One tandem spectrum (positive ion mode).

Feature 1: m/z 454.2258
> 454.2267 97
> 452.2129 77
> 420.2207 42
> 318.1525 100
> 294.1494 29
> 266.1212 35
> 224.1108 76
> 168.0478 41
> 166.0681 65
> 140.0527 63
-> Ranked ion formulas (unconfirmed): C23H36NO6S+ (score 0.78, explains 96%). The first would be C23H35NO6S as [M+H]+. Under C23H36NO6S+: fragments: 318.1525 C18H24NO2S+, 266.1212 C14H20NO2S+, 224.1108 C12H18NOS+. Observed at 3.0 min.

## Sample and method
Sample origin: Cyanobacteria
MS platform: maXis
Study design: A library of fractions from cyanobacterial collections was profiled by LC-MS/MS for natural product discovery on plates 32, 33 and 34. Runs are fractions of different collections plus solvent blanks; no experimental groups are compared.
Study: Cyanobacteria Plate 32 33 34
MassIVE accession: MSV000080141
